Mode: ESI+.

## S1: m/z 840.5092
**++ 4–15 %** 67.055 [C5H7+], 71.050 [C4H7O+], 95.050 [C6H7O+], 95.086 [C7H11+], 117.070 [C9H9+], 121.065 [C8H9O+], 121.101 [C9H13+], 123.080 [C8H11O+], 131.086 [C10H11+], 133.101 [C10H13+], 135.080 [C9H11O+], 137.096 [C9H13O+], 147.080 [C10H11O+], 161.096 [C11H13O+], 199.097 [C10H15O4+], 199.149 [C15H19+], 593.383, 612.397, 629.403, 644.423
**+++ 15–50 %** 69.071 [C5H9+], 79.055 [C6H7+], 81.070 [C6H9+], 91.055 [C7H7+], 93.070 [C7H9+], 105.070 [C8H9+], 107.086 [C8H11+], 109.065 [C7H9O+], 119.086 [C9H11+], 217.159 [C15H21O+], 245.154 [C16H21O2+], 275.200 [C18H27O2+], 349.236, 661.431 [C38H61O9+]
**++++ > 50 %** 611.394, 643.419 [C38H59O8+]
ID: C44H74NO14+; most likely C44H70O14 as [M+NH4]+. No structure assigned. Elutes at 594 s.

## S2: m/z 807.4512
**+ ≤ 4 %** 147.116, 321.206, 765.298
**++ 4–15 %** 69.071 [C5H9+], 95.086 [C7H11+], 105.070 [C8H9+], 107.050 [C7H7O+], 107.086 [C8H11+], 109.065 [C7H9O+], 117.070 [C9H9+], 119.086 [C9H11+], 121.065 [C8H9O+], 121.102 [C9H13+], 131.086 [C10H11+], 133.101 [C10H13+], 135.081 [C9H11O+], 137.097 [C9H13O+], 145.101 [C11H13+], 147.081 [C10H11O+], 149.096 [C10H13O+], 159.117 [C12H15+], 215.143 [C15H19O+], 261.150 [C16H21O3+], 349.238 [C21H33O4+]
**+++ 15–50 %** 67.055 [C5H7+], 79.055 [C6H7+], 81.071 [C6H9+], 91.055 [C7H7+], 93.070 [C7H9+], 275.200 [C18H27O2+], 353.195, 609.379 [C37H53O7+], 628.388, 646.402
**++++ > 50 %** 627.388 [C37H55O8+], 645.400 [C37H57O9+]
ID: Best ion formula, uncertain: C43H67O14+. Elutes at 588 s.

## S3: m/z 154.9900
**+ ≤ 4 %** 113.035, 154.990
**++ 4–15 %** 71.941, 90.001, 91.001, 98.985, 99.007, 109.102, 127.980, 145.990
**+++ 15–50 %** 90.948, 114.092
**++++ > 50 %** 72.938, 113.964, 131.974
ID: Likely inorganic or metal-containing ion. Elutes at 587 s.

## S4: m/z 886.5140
**++ 4–15 %** 67.055 [C5H7+], 71.050 [C4H7O+], 93.070 [C7H9+], 95.050 [C6H7O+], 95.085 [C7H11+], 97.065 [C6H9O+], 105.070 [C8H9+], 107.086 [C8H11+], 109.065 [C7H9O+], 111.044 [C6H7O2+], 119.086 [C9H11+], 121.102 [C9H13+], 123.081 [C8H11O+], 125.096 [C8H13O+], 149.096 [C10H13O+], 189.112 [C9H17O4+], 215.143 [C15H19O+], 625.370, 639.383, 676.412 [C30H62NO15+], 690.427, 707.439 [C39H63O11+], 886.512 [precursor]
**+++ 15–50 %** 69.070 [C5H9+], 79.055 [C6H7+], 81.070 [C6H9+], 91.055 [C7H7+], 131.086 [C10H11+], 145.101 [C11H13+], 227.128 [C12H19O4+], 273.185 [C18H25O2+], 291.196 [C18H27O3+], 367.211, 397.255
**++++ > 50 %** 657.397, 689.425 [C39H61O10+]
ID: Best ion formula, uncertain: C45H76NO16+. Elutes at 583 s.

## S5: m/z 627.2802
**+ ≤ 4 %** 67.055 [C5H7+], 79.055 [C6H7+], 81.070 [C6H9+], 91.055 [C7H7+], 120.867, 295.107 [C17H15N2O3+], 325.155 [C19H21N2O3+], 327.134 [C18H19N2O4+], 347.209 [C18H27N4O3+], 363.847, 432.192 [C25H26N3O4+], 535.237 [C34H33NO5+•], 549.250 [C33H33N4O4+ (loss of C2H6O3)], 568.272
**++ 4–15 %** 243.113 [C14H15N2O2+], 567.262 [C33H35N4O5+ (loss of C2H4O2)], 595.260, 609.378
**++++ > 50 %** 627.281 [precursor]
ID: C35H39N4O7+; most likely C35H38N4O7 as [M+H]+. No structure assigned. Elutes at 592 s.
Possible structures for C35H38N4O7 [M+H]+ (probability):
- CCC1c2cc3[nH]c4c(c3C)C(=O)C(O)(C(=O)OC)c4c3nc(cc4[nH]c(cc(n2)C1C)c(C(C)=O)c4C)C(C)C3CCC(=O)O (0.24)
- C=CC1=C(C)C(=CC2=NC(=C3c4[nH]c(Cc5[nH]c(C=O)c(C)c5CC)c(C)c4C(=O)C3C(=O)OC)C(CCC(=O)O)C2C)NC1=O (0.07)
- something else (0.69)

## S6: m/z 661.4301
**++ 4–15 %** 55.019 [C3H3O+], 69.071 [C5H9+], 71.050 [C4H7O+], 83.086 [C6H11+], 95.049 [C6H7O+], 95.086 [C7H11+], 97.101 [C7H13+], 105.070 [C8H9+], 107.086 [C8H11+], 111.044 [C6H7O2+], 117.070 [C9H9+], 119.086 [C9H11+], 123.080 [C8H11O+], 125.096 [C8H13O+], 131.086 [C10H11+], 133.101 [C10H13+], 137.096 [C9H13O+], 145.101 [C11H13+], 163.112 [C11H15O+], 219.174 [C15H23O+], 247.169 [C16H23O2+], 265.179, 629.403
**+++ 15–50 %** 55.055 [C4H7+], 67.055 [C5H7+], 79.055 [C6H7+], 81.070 [C6H9+], 91.055 [C7H7+], 93.070 [C7H9+], 273.184, 291.195 [C18H27O3+], 321.205 [C19H29O4+], 612.396, 643.418, 661.429 [precursor]
**++++ > 50 %** 611.394 [C37H55O7+ (loss of CH6O2)]
ID: Best ion formula, uncertain: C38H61O9+. Elutes at 577 s.

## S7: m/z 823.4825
**++ 4–15 %** 67.055 [C5H7+], 69.070 [C5H9+], 71.050 [C4H7O+], 83.086 [C6H11+], 95.050 [C6H7O+], 95.086 [C7H11+], 109.065 [C7H9O+], 119.086 [C9H11+], 121.065 [C8H9O+], 123.081 [C8H11O+], 125.060 [C7H9O2+], 131.086 [C10H11+], 133.101 [C10H13+], 135.080 [C9H11O+], 145.101 [C11H13+], 147.080 [C10H11O+], 161.096 [C11H13O+], 181.086 [C10H13O3+], 199.097 [C10H15O4+], 199.148 [C15H19+], 612.400, 644.421
**+++ 15–50 %** 79.055 [C6H7+], 81.071 [C6H9+], 91.055 [C7H7+], 93.071 [C7H9+], 105.070 [C8H9+], 107.086 [C8H11+], 217.159 [C15H21O+], 245.153 [C16H21O2+], 275.200 [C18H27O2+], 349.236, 593.384, 661.429
**++++ > 50 %** 611.392, 643.419
ID: Best ion formula, uncertain: C44H71O14+. Elutes at 596 s.

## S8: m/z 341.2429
**+ ≤ 4 %** 139.087, 265.191
**++ 4–15 %** 84.081 [C5H10N+], 114.091 [C6H12NO+], 193.134 [C11H17N2O+], 223.144 [C12H19N2O2+], 296.204
**+++ 15–50 %** 269.185 [C14H25N2O3+ (loss of C4H8O)]
**++++ > 50 %** 295.201 [C16H27N2O3+ (loss of C2H6O)], 341.243 [precursor]
ID: C18H33N2O4+; most likely C18H32N2O4 as [M+H]+. No structure assigned. Elutes at 579 s.

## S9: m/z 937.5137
**+ ≤ 4 %** 121.101, 149.096, 229.159, 367.247
**++ 4–15 %** 67.055 [C5H7+], 79.055 [C6H7+], 81.070 [C6H9+], 91.055 [C7H7+], 93.070 [C7H9+], 95.086 [C7H11+], 105.070 [C8H9+], 107.086 [C8H11+], 117.070 [C9H9+], 119.085 [C9H11+], 131.086 [C10H11+], 133.101 [C10H13+], 145.101 [C11H13+], 163.112 [C11H15O+], 247.169 [C16H23O2+], 257.190 [C18H25O+], 265.179, 293.211 [C18H29O3+], 321.205, 339.217 [C19H31O5+], 349.236, 595.397, 614.413
**+++ 15–50 %** 275.200 [C18H27O2+]
**++++ > 50 %** 613.409 [C37H57O7+]
ID: [M+H]+ of C49H76O17; a weak lead is arabidopside C, CCC=CCC1C(=O)C=CC1CCCCCCCC(=O)OCC(COC1OC(COC2OC(CO)C(O)C(O)C2O)C(O)C(O)C1O)OC(=O)CCCCCC1C=CC(=O)C1CC=CCC or something close to it. Elutes at 582 s.
Possible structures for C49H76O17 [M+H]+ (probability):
- arabidopside C, CCC=CCC1C(=O)C=CC1CCCCCCCC(=O)OCC(COC1OC(COC2OC(CO)C(O)C(O)C2O)C(O)C(O)C1O)OC(=O)CCCCCC1C=CC(=O)C1CC=CCC (0.33)
- CCC=CCC1C(=O)C=CC1CCCCCCCC(=O)OC(COC(=O)CCCCCC1C=CC(=O)C1CC=CCC)COC1OC(COC2OC(CO)C(O)C(O)C2O)C(O)C(O)C1O (0.10)
- something else (0.57)

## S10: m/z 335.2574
**+ ≤ 4 %** 69.070 [C5H9+], 97.101 [C7H13+], 102.092, 119.086 [C9H11+], 141.896, 161.132 [C12H17+], 243.212 [C18H27+ (loss of C3H8O3)], 252.080
**++ 4–15 %** 55.055 [C4H7+], 57.034 [C3H5O+], 91.054 [C7H7+], 107.086 [C8H11+], 109.101 [C8H13+], 121.101 [C9H13+], 135.116 [C10H15+], 261.222 [C18H29O+ (loss of C3H6O2)]
**+++ 15–50 %** 67.055 [C5H7+], 79.055 [C6H7+], 81.071 [C6H9+], 93.070 [C7H9+], 95.086 [C7H11+]
**++++ > 50 %** 335.258 [precursor]
ID: Tentatively the lipid MG 18:3 (C21H36O4, [M+H-H2O]+). Elutes at 594 s.

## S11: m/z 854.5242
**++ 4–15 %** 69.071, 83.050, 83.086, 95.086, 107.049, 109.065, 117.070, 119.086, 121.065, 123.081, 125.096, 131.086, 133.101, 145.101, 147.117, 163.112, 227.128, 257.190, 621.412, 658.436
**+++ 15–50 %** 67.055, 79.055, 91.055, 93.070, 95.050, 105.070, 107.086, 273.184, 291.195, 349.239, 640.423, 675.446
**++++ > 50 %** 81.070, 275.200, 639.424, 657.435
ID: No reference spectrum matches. No formula scored well. By mass alone: 163.112 C11H15O+, 147.117 C11H15+, 145.101 C11H13+, 133.101 C10H13+, 131.086 C10H11+, 125.096 C8H13O+, 123.081 C8H11O+, 121.065 C8H9O+, 119.086 C9H11+, 117.070 C9H9+, 109.065 C7H9O+, 107.086 C8H11+, 107.049 C7H7O+, 105.070 C8H9+, 95.086 C7H11+, 95.050 C6H7O+, 93.070 C7H9+, 91.055 C7H7+, 83.086 C6H11+, 83.050 C5H7O+, 81.070 C6H9+, 79.055 C6H7+. Possible markers: 91.055 (benzyl or tropylium). Elutes at 586 s.

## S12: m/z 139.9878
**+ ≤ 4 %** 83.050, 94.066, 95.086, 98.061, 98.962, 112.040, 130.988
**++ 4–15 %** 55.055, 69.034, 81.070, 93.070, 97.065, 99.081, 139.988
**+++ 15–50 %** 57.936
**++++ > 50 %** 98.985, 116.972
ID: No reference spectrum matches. No formula scored well. Elutes at 590 s.

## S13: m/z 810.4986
**++ 4–15 %** 69.071 [C5H9+], 81.070 [C6H9+], 83.086 [C6H11+], 91.055 [C7H7+], 95.086 [C7H11+], 109.065 [C7H9O+], 119.086 [C9H11+], 121.101 [C9H13+], 133.101 [C10H13+], 135.117 [C10H15+], 143.086 [C11H11+], 145.101 [C11H13+], 199.097 [C10H15O4+], 201.163 [C15H21+], 223.132, 229.159 [C16H21O+], 247.169, 265.180 [C16H25O3+], 293.211 [C18H29O3+], 349.237 [C21H33O4+], 632.422
**+++ 15–50 %** 67.055 [C5H7+], 79.055 [C6H7+], 93.070 [C7H9+], 95.050 [C6H7O+], 105.070 [C8H9+], 107.086 [C8H11+], 131.085 [C10H11+], 149.096 [C10H13O+], 163.111 [C11H15O+], 275.201 [C18H27O2+], 321.206 [C19H29O4+], 595.399, 614.410
**++++ > 50 %** 613.410 [C37H57O7+], 631.420 [C37H59O8+]
ID: C43H72NO13+; most likely C43H68O13 as [M+NH4]+. No structure assigned. Elutes at 594 s.

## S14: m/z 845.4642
**+ ≤ 4 %** 61.010, 61.974, 69.071 [C5H9+], 79.055 [C6H7+], 81.071 [C6H9+], 93.071 [C7H9+], 95.086 [C7H11+], 97.029 [C5H5O2+], 114.012, 163.857, 239.726, 275.200 [C18H27O2+], 284.989, 331.943, 449.906, 545.162, 726.833
**++ 4–15 %** 533.273 [C27H42NaO9+], 553.262 [C26H42NaO11+]
**++++ > 50 %** 845.465 [precursor]
ID: Best ion formula, uncertain: C44H70NaO14+. Elutes at 596 s.

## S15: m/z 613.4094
**++ 4–15 %** 55.019 [C3H3O+], 55.055 [C4H7+], 69.071 [C5H9+], 95.050 [C6H7O+], 95.086 [C7H11+], 107.049 [C7H7O+], 109.065 [C7H9O+], 117.071 [C9H9+], 119.086 [C9H11+], 121.101 [C9H13+], 131.085 [C10H11+], 133.101 [C10H13+], 145.101 [C11H13+], 147.080 [C10H11O+], 149.097 [C10H13O+], 159.117 [C12H15+], 161.097 [C11H13O+], 163.112 [C11H15O+], 229.160 [C16H21O+], 247.169 [C16H23O2+], 276.205
**+++ 15–50 %** 67.055 [C5H7+], 79.055 [C6H7+], 81.070 [C6H9+], 91.055 [C7H7+], 93.070 [C7H9+], 105.070 [C8H9+], 107.086 [C8H11+], 245.153 [C16H21O2+], 246.157, 275.201 [C18H27O2+], 321.205, 349.236, 594.385, 595.398
**++++ > 50 %** 613.408 [precursor]
ID: Best ion formula, uncertain: C37H57O7+. Another ion of the same compound would help confirm this. Elutes at 594 s.

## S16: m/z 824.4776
**++ 4–15 %** 67.055 [C5H7+], 69.071 [C5H9+], 95.050 [C6H7O+], 95.086 [C7H11+], 97.065 [C6H9O+], 107.049 [C7H7O+], 107.086 [C8H11+], 109.065 [C7H9O+], 117.070 [C9H9+], 119.086 [C9H11+], 121.065 [C8H9O+], 123.081 [C8H11O+], 131.085 [C10H11+], 133.101 [C10H13+], 135.080 [C9H11O+], 145.101 [C11H13+], 147.081 [C10H11O+], 187.148 [C14H19+], 215.143 [C15H19O+], 257.189, 261.147, 276.204, 293.212 [C18H29O3+], 609.378, 628.390
**+++ 15–50 %** 79.055 [C6H7+], 81.070 [C6H9+], 91.055 [C7H7+], 93.070 [C7H9+], 105.070 [C8H9+], 349.237 [C21H33O4+], 353.195 [C19H29O6+], 646.402
**++++ > 50 %** 275.200 [C18H27O2+], 627.388 [C37H55O8+], 645.399 [C37H57O9+]
ID: C43H70NO14+; most likely C43H66O14 as [M+NH4]+. No structure assigned. Elutes at 586 s.

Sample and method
This injection: run type: pooled QC
Dataset: MetaboLights MTBLS1550 - GNPS Metabolomics analysis identifies metabolites associated with systemic acquired resistance in Arabidopsis
Keywords: GNPS Metabolomics MetaboLights
Repository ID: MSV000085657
